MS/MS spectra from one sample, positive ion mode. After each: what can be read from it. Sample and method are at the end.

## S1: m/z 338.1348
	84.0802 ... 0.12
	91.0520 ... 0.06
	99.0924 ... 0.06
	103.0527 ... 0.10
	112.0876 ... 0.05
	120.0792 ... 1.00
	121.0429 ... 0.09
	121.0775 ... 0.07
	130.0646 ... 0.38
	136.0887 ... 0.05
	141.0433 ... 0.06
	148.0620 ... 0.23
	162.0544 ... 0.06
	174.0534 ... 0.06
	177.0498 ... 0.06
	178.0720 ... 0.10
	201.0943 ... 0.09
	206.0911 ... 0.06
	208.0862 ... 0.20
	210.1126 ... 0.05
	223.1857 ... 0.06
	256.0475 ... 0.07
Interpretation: Tentative composition C15H20N3O6+. A better scan would help confirm this. Retention 146 s.

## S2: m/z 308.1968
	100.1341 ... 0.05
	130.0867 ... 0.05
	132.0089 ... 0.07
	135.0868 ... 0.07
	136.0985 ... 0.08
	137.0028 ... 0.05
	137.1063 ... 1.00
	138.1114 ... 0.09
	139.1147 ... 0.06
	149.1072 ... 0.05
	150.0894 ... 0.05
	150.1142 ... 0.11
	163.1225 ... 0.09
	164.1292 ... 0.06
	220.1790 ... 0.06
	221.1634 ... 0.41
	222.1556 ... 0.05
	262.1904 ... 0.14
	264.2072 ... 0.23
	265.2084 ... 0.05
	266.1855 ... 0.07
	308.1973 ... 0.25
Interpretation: The ion is C16H26N3O3+. A better scan would help confirm this. Retention 149 s.

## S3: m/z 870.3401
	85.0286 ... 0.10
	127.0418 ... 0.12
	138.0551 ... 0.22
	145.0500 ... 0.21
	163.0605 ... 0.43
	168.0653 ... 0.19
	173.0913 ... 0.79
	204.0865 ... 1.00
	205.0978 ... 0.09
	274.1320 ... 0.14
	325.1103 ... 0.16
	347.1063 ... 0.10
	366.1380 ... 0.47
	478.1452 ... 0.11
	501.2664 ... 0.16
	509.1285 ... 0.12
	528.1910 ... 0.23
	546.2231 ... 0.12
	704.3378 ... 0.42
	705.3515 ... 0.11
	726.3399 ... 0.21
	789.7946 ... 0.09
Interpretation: Tentative composition C40H56NO20+. Retention 150 s.
Peak assignments: 85.0286 C4H5O2+; 127.0418 C9H5N+•; 138.0551 C7H8NO2+; 145.0500 C6H9O4+; 163.0605 C6H11O5+; 168.0653 C8H10NO3+; 204.0865 C8H14NO5+; 325.1103 C22H15NO2+•; 347.1063 C25H15O2+; 366.1380 C14H24NO10+; 478.1452 C33H20NO3+; 509.1285 C23H25O13+; 528.1910 C20H34NO15+; 704.3378 C37H52O13+•

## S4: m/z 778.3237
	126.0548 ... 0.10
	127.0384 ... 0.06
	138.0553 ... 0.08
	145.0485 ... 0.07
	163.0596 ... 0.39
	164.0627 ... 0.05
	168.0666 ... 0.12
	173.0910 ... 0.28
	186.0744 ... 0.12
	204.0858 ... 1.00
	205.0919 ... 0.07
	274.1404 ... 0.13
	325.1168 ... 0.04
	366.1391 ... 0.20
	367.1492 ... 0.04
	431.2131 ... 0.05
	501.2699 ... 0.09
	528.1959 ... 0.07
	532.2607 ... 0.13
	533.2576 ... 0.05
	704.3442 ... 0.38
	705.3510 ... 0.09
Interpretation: Small ions: 138.0553 C7H8NO2+, 126.0548 C6H8NO2+. Retention 151 s.

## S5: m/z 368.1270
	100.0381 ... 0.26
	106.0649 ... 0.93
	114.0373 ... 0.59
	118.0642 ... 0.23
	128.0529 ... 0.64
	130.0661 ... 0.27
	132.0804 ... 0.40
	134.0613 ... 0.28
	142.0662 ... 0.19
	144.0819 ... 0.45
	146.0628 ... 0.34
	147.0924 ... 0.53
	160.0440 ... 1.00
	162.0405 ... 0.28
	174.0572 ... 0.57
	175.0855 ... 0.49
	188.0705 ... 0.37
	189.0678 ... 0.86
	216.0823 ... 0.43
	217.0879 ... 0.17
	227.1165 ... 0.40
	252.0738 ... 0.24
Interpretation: C16H22N3O5S+; most likely C16H21N3O5S as [M+H]+. No structure assigned. Retention 152 s.
Structure candidates for C16H21N3O5S [M+H]+, most likely first: CC1(C)SC(C(NC(=O)C(N)c2ccccc2)C(=O)O)NC1C(=O)O 0.48; something else 0.52
Peak assignments: 106.0649 C7H8N+; 114.0373 C5H8NS+; 118.0642 C8H8N+; 128.0529 C6H10NS+; 132.0804 C9H10N+; 146.0628 C6H12NOS+; 147.0924 C9H11N2+; 162.0405 C5H8NO5+; 188.0705 C11H10NO2+; 252.0738 C11H12N2O5+•

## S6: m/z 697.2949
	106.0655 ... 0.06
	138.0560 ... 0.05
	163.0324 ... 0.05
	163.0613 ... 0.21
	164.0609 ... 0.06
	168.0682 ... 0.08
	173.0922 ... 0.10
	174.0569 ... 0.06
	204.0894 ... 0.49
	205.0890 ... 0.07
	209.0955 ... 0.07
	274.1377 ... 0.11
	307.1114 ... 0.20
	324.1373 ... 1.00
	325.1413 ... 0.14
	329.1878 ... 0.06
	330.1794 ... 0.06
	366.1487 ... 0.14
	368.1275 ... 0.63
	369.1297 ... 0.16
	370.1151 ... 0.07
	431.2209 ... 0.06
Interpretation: Small ions: 173.0922 C7H13N2O3+, 106.0655 C7H8N+. Retention 152 s.

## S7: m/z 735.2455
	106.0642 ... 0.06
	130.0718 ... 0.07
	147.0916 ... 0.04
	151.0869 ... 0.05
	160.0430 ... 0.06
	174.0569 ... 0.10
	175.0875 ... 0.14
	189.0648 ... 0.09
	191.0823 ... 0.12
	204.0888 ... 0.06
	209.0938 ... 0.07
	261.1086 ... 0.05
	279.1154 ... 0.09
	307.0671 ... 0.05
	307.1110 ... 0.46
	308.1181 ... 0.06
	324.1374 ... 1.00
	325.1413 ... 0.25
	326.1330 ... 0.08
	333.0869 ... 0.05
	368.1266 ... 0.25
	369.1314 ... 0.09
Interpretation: Tentative composition C32H43N6O10S2+. Retention 156 s.
Structure candidates for C16H21N3O5S [2M+H]+, most likely first: CC1(C)SC(C(NC(=O)C(N)c2ccccc2)C(=O)O)NC1C(=O)O 0.30; something else 0.70
Peak assignments: 106.0642 C7H8N+; 147.0916 C9H11N2+; 151.0869 C8H11N2O+; 160.0430 C6H10NO2S+; 175.0875 C10H11N2O+; 191.0823 C10H11N2O2+; 204.0888 C9H10N5O+; 279.1154 C14H19N2O2S+

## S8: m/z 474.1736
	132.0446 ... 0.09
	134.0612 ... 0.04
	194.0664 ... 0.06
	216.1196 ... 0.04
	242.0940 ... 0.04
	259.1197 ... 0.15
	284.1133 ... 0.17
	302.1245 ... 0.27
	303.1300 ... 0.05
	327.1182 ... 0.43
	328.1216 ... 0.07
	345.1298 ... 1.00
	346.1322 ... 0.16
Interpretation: Likely Folinic acid, Nc1nc(=O)c2c([nH]1)NCC(CNc1ccc(C(=O)NC(CCC(=O)O)C(=O)O)cc1)N2C=O (C20H23N7O7, [M+H]+). Retention 157 s.
Structure candidates for C20H23N7O7 [M+H]+, most likely first: Folinic acid, Nc1nc(=O)c2c([nH]1)NCC(CNc1ccc(C(=O)NC(CCC(=O)O)C(=O)O)cc1)N2C=O 0.75; CN1C(=O)c2nc(N)nc(=O)n2CC1CNc1ccc(C(=O)NC(CCC(=O)O)C(=O)O)cc1 0.05; 10-Formyltetrahydrofolate, Nc1nc2c(c(=O)[nH]1)NC(CN(C=O)c1ccc(C(=O)NC(CCC(=O)O)C(=O)O)cc1)CN2 0.03; something else 0.17
Peak assignments: 132.0446 C8H6NO+; 259.1197 C13H15N4O2+; 327.1182 C14H19N2O7+; 345.1298 C15H17N6O4+

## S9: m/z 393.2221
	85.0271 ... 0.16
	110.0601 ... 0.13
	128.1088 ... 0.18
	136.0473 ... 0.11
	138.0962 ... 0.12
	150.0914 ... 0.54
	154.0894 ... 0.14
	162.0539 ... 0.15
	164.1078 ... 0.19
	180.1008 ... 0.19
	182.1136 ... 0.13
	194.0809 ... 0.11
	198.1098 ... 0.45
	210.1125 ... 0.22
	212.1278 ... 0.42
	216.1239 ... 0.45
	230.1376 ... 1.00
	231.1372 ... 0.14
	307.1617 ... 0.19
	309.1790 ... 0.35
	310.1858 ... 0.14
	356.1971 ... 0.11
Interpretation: Small ions: 150.0914 C9H12NO+, 110.0601 C6H8NO+. Retention 159 s.

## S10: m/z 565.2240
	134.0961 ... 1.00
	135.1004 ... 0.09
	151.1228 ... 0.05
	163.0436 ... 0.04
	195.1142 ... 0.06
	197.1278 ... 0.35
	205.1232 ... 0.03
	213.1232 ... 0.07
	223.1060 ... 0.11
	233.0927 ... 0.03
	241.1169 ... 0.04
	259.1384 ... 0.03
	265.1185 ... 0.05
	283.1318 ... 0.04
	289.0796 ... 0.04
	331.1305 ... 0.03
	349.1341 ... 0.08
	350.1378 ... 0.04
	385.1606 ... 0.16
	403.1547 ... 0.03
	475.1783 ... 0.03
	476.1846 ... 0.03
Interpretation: Losses from the precursor: C6H12O6 to 385.1606. Small ions: 134.0961 C9H12N+. Retention 161 s.

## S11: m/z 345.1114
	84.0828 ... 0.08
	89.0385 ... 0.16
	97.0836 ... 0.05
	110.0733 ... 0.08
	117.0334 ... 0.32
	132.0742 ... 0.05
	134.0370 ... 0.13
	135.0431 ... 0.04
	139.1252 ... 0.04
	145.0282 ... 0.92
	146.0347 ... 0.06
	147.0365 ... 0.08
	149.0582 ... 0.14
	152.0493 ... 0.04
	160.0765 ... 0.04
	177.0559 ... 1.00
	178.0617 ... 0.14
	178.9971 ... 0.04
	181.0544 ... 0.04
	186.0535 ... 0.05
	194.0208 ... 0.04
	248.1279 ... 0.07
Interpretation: Tentative composition C19H18FO5+. A better scan would help confirm this. Retention 166 s.
Structure candidates for C19H17FO5 [M+H]+, most likely first: COc1cc(C=CC(=O)OC(C)C(=O)c2ccc(F)cc2)ccc1O 0.17; something else 0.83
Peak assignments: 89.0385 C7H5+; 117.0334 C8H5O+; 145.0282 C9H5O2+; 177.0559 C7H10FO4+

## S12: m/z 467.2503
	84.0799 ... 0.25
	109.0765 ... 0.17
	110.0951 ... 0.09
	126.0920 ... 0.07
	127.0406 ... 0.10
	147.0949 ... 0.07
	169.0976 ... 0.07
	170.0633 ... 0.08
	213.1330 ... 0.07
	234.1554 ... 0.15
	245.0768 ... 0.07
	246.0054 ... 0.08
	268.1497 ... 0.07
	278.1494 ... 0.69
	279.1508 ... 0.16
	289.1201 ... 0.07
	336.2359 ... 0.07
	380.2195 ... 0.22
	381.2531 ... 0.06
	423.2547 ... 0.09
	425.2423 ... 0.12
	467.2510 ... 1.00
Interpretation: Small ions: 126.0920 C7H12NO+, 109.0765 C6H9N2+. Retention 166 s.

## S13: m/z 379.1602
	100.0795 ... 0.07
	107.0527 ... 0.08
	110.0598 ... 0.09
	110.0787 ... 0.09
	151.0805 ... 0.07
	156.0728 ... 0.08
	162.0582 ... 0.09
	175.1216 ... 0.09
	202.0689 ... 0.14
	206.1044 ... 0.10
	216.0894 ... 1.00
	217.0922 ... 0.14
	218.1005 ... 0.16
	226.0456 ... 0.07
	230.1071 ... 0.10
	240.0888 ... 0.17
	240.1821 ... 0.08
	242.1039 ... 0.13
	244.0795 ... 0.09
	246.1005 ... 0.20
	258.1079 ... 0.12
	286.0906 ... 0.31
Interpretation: Small ions: 110.0598 C6H8NO+. Retention 170 s.

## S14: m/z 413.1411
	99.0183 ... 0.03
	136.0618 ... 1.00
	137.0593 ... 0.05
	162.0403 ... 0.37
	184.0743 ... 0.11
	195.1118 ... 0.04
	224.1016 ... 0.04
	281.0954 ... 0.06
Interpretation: Likely N6-Threonylcarbamoyladenosine, CC(O)C(NC(=O)Nc1ncnc2c1ncn2C1OC(CO)C(O)C1O)C(=O)O (C15H20N6O8, [M+H]+). Retention 173 s.
Structure candidates for C15H20N6O8 [M+H]+, most likely first: N6-Threonylcarbamoyladenosine, CC(O)C(NC(=O)Nc1ncnc2c1ncn2C1OC(CO)C(O)C1O)C(=O)O 0.79; something else 0.21
Peak assignments: 136.0618 C5H6N5+ protonated adenine; 137.0593 C8H9O2+; 184.0743 C10H8N4+•

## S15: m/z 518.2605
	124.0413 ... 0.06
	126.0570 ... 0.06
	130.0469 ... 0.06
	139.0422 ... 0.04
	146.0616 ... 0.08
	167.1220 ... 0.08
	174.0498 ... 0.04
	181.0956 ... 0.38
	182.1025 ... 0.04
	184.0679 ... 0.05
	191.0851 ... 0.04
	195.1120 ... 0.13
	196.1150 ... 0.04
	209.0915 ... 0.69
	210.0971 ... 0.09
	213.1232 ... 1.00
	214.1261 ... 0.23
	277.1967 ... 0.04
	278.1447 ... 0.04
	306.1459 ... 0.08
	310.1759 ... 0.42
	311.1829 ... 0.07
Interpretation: Tentative composition C25H36N5O7+. Retention 174 s.
Peak assignments: 181.0956 C7H11N5O+•; 195.1120 C10H15N2O2+; 209.0915 C10H13N2O3+; 213.1232 C10H17N2O3+; 278.1447 C9H20N5O5+; 310.1759 C15H24N3O4+

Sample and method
Sample origin: Mus musculus
Instrument: maXis
Preparation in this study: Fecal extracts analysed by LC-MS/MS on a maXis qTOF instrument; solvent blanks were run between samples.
Sample: time: week 2, t=0; material: feces; treatment: antibiotics (ampicillin, vancomycin, neomycin, metronidazole) and bile acid gavage; method: maXis qTOF, LC-MS/MS
Dataset: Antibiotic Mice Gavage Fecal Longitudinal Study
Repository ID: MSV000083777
